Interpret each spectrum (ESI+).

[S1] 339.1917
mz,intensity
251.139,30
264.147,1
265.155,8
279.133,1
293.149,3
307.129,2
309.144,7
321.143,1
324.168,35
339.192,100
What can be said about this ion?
Best ion formula, uncertain: C17H27N2O5+. (p = 0.79). Observed at 4.2 min.
Peaks:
251.139: C13H19N2O3+
265.155: C14H21N2O3+
324.168: C16H24N2O5+•
339.192: precursor

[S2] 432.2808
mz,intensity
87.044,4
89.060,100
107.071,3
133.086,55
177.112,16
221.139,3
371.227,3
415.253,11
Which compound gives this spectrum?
[M+NH4]+ of C18H38O10, probably Nonaethylene glycol, OCCOCCOCCOCCOCCOCCOCCOCCOCCO. Likely class: Organooxygen compounds. (p = 0.88). Observed at 3.9 min.
Possible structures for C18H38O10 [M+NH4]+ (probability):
Nonaethylene glycol, OCCOCCOCCOCCOCCOCCOCCOCCOCCO: 0.88
not listed: 0.12
Peaks:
87.044: C4H7O2+
89.060: C4H9O2+ (piece *CCOCCO)
133.086: C6H13O3+ (piece *CCOCCOCCO)
177.112: C8H17O4+ (piece *CCOCCOCCOCCO)

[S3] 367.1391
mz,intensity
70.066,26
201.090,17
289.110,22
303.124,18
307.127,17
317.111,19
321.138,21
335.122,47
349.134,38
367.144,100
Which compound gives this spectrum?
Precursor loses CH2O2 + H2O to 303.124. No confident formula. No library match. Observed at 4.3 min.

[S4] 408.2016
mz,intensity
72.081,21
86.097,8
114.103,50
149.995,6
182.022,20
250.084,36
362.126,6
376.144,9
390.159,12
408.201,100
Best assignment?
Low-mass fragments fit 114.103 C5H12N3+, 86.097 C5H12N+, 72.081 C4H10N+. No confident formula. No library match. Observed at 4.2 min.

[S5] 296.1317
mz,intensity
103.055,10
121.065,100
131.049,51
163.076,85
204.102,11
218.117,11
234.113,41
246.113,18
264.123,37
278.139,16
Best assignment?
Formula candidates: C15H22NO3S+ (58% of fragment height). Top candidate: [M+H]+ of C15H21NO3S. If C15H22NO3S+: main product ions: 246.113 C14H16NO3+, 234.113 C13H16NO3+, 218.117 C13H16NO2+, 204.102 C12H14NO2+, 163.076 C10H11O2+, 131.049 C9H7O+, 121.065 C8H9O+, 103.055 C8H7+. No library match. Observed at 4.3 min.

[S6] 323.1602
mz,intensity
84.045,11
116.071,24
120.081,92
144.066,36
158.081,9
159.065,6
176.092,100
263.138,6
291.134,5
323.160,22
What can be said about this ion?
[M+H]+ of C16H22N2O5; probably COC(=O)CCC(NC(=O)C(N)Cc1ccccc1)C(=O)OC or a near isomer. (p = 0.73). Observed at 4.3 min.
Possible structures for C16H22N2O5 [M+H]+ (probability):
COC(=O)CCC(NC(=O)C(N)Cc1ccccc1)C(=O)OC: 0.73
not listed: 0.27
Peaks:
84.045: C4H6NO+
116.071: C5H10NO2+
120.081: C8H10N+
144.066: C6H10NO3+
158.081: C7H12NO3+
159.065: C7H11O4+
176.092: C7H14NO4+
323.160: precursor

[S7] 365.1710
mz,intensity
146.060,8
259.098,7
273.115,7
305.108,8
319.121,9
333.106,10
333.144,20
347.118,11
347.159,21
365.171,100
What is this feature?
The ion is C18H25N2O6+. This scan alone may not settle the call. Observed at 4.2 min.

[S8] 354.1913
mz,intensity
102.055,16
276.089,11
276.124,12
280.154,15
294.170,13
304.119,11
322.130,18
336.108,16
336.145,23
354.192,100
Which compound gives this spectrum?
Best ion formula, uncertain: C18H28NO6+. This spectrum alone may not be enough to confirm it. Observed at 4.2 min.

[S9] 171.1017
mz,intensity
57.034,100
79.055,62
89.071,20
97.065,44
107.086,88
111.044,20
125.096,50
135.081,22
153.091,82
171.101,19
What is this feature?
Ion C9H15O3+, likely [M+H]+ of C9H14O3; structure open. (p = 0.88). Observed at 4.2 min.
Possible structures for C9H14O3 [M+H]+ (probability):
5-(3-oxopentyl)oxolan-2-one, CCC(=O)CCC1CCC(=O)O1: 0.20
not listed: 0.80
Peaks:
57.034: C3H5O+
79.055: C6H7+
97.065: C6H9O+
107.086: C8H11+
111.044: C6H7O2+
125.096: C8H13O+
135.081: C9H11O+
153.091: C9H13O2+
171.101: precursor

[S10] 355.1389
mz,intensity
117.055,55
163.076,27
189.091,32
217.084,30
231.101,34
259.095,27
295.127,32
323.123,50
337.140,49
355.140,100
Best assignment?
The ion is C17H23O8+. This scan alone may not settle the call. Observed at 4.2 min.

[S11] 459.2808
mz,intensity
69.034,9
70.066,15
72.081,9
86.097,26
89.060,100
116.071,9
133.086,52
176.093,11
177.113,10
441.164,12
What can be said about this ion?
Low-mass fragments fit 133.086 C6H13O3+, 116.071 C5H10NO2+, 89.060 C4H9O2+, 86.097 C5H12N+, 72.081 C4H10N+, 70.066 C4H8N+. No confident formula. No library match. Observed at 4.2 min.

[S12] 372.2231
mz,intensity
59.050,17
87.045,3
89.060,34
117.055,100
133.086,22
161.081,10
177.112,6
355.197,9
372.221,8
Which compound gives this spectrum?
[M+NH4]+ of C15H30O9, probably COC(=O)COCCOCCOCCOCCOCCOCCO. Likely class: Carboxylic acids and derivatives. (p = 0.73). Observed at 4.1 min.
Possible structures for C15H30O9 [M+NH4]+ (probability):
COC(=O)COCCOCCOCCOCCOCCOCCO: 0.73
O=C(O)CCOCCOCCOCCOCCOCCOCCO: 0.05
not listed: 0.22
Peaks:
59.050: C3H7O+
89.060: C4H9O2+ (piece *CCOCCO)
117.055: C5H9O3+
133.086: C6H13O3+ (piece *CCOCCOCCO)
161.081: C7H13O4+
177.112: C8H17O4+ (piece *CCOCCOCCOCCO)
355.197: C15H31O9+
372.221: precursor

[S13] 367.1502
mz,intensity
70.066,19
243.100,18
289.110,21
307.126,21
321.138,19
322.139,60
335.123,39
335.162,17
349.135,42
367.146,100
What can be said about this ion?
No confident formula. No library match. Observed at 4.3 min.

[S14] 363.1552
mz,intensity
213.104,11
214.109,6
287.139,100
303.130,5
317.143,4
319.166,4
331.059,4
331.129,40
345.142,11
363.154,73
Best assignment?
Ion C18H23N2O6+, likely [M+H]+ of C18H22N2O6; structure open. (p = 0.89). Observed at 4.0 min.
Peaks:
287.139: C16H19N2O3+
319.166: C17H23N2O4+
331.129: C17H19N2O5+
363.154: precursor

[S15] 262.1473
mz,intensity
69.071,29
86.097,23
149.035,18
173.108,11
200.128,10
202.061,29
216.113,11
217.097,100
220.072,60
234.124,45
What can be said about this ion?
Low-mass fragments fit 86.097 C5H12N+, 69.071 C5H9+. No confident formula. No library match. Observed at 4.0 min.

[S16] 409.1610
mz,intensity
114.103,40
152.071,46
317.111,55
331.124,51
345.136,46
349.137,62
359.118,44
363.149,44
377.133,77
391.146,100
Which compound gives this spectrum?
Low-mass fragments fit 152.071 C8H10NO2+, 114.103 C5H12N3+. No confident formula. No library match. Observed at 4.2 min.

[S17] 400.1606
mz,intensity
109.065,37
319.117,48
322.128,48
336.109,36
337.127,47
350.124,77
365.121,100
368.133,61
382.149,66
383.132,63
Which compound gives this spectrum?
The ion is C18H26NO9+. Observed at 4.3 min.

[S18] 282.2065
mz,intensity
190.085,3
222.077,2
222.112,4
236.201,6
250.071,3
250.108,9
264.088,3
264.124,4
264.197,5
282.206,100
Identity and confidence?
Best ion formula, uncertain: C16H28NO3+. Another ion of the same compound would help confirm this. Observed at 4.0 min.

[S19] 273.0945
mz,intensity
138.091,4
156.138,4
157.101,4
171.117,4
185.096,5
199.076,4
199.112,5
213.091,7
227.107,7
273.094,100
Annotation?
Low-mass fragments fit 157.101 C12H13+, 138.091 C8H12NO+. No confident formula. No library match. Observed at 4.1 min.

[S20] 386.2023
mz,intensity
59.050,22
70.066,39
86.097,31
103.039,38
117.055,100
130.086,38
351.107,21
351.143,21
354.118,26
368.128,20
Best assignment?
Low-mass fragments fit 130.086 C6H12NO2+, 117.055 C5H9O3+, 103.039 C4H7O3+, 86.097 C5H12N+. No confident formula. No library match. Observed at 4.3 min.

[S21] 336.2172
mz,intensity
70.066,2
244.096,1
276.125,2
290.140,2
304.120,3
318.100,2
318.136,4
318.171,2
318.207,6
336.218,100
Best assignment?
Best ion formula, uncertain: C19H30NO4+. Observed at 4.0 min.

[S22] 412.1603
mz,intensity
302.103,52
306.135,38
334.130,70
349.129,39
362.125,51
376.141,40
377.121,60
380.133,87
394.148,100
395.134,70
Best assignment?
The ion is C19H26NO9+. (p = 0.98). Observed at 4.3 min.
Peaks:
302.103: C16H16NO5+
306.135: C16H20NO5+
334.130: C17H20NO6+
349.129: C18H21O7+
362.125: C18H20NO7+
376.141: C19H22NO7+
395.134: C19H23O9+

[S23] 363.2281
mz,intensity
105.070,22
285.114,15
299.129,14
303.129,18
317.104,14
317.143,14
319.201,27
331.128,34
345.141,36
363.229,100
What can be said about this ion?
Low-mass fragments fit 105.070 C8H9+. No confident formula. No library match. Observed at 4.2 min.

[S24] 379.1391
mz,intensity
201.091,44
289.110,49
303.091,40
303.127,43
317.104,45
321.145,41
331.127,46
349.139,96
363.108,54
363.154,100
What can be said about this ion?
The ion is C19H23O8+. This scan alone may not settle the call. Observed at 4.2 min.

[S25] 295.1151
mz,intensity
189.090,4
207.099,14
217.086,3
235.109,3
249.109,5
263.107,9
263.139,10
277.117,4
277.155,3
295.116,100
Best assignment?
No confident formula. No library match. Observed at 4.0 min.

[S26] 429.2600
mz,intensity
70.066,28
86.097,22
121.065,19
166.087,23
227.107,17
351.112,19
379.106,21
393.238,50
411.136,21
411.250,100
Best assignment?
Best ion formula, uncertain: C21H37N2O7+. (p = 0.58). Observed at 4.2 min.
Peaks:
70.066: C4H8N+
86.097: C5H12N+
121.065: C8H9O+
166.087: C9H12NO2+
227.107: C15H15O2+
411.250: C21H35N2O6+

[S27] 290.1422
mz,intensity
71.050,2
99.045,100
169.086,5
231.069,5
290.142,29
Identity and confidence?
Best ion formula, uncertain: C13H24NO4S+. (p = 0.60). Observed at 4.2 min.
Peaks:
99.045: C5H7O2+
169.086: C9H13O3+
231.069: C10H15O4S+
290.142: precursor

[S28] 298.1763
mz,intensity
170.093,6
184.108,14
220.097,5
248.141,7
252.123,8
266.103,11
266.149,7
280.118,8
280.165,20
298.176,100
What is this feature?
Best ion formula, uncertain: C14H24N3O4+. Another ion of the same compound would help confirm this. Observed at 4.1 min.

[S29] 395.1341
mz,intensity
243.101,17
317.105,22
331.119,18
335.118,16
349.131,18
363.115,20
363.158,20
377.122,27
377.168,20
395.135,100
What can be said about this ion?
Best ion formula, uncertain: C19H23O9+. Observed at 4.3 min.

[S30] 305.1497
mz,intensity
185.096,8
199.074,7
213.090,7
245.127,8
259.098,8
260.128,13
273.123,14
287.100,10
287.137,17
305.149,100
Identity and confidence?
Best ion formula, uncertain: C16H21N2O4+. (p = 0.60). Observed at 4.2 min.
Peaks:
185.096: C13H13O+
259.098: C15H15O4+
260.128: C15H18NO3+
305.149: precursor

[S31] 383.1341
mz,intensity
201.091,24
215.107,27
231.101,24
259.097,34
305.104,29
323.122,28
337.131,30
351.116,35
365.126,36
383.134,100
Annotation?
Ion C18H23O9+, likely [M+H]+ of C18H22O9; structure open. (p = 0.88). Observed at 4.3 min.
Peaks:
201.091: C13H13O2+
215.107: C14H15O2+
259.097: C15H15O4+
305.104: C16H17O6+
383.134: precursor

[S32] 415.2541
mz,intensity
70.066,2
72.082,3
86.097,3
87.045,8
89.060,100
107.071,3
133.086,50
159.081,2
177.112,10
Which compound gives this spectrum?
[M+H]+ of C18H38O10, probably Nonaethylene glycol, OCCOCCOCCOCCOCCOCCOCCOCCOCCO. Likely class: Organooxygen compounds. (p = 0.90). Observed at 3.9 min.
Possible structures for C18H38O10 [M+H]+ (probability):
Nonaethylene glycol, OCCOCCOCCOCCOCCOCCOCCOCCOCCO: 0.90
not listed: 0.10
Peaks:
87.045: C4H7O2+
89.060: C4H9O2+ (piece *CCOCCO)
133.086: C6H13O3+ (piece *CCOCCOCCO)
177.112: C8H17O4+ (piece *CCOCCOCCOCCO)

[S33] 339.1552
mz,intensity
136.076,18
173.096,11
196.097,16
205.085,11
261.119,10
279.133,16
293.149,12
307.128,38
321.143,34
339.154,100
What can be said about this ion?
Ion C16H23N2O6+, likely [M+H]+ of C16H22N2O6; structure open. Observed at 4.1 min.

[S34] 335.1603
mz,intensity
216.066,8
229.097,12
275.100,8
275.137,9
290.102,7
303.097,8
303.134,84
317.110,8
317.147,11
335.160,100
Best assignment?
Best ion formula, uncertain: C17H23N2O5+. Observed at 4.0 min.

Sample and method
Source given for the study: dissolved organic matter
MS platform: Q Exactive Plus
Study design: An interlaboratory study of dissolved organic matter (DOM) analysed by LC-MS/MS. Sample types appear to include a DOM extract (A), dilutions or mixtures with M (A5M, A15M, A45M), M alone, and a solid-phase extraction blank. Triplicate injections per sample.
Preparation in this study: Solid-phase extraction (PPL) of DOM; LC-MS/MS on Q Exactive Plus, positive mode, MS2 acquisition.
Material: dissolved organic matter, PPL extract
Dataset: NIOZ data for DOM interlaboratory study
Accession: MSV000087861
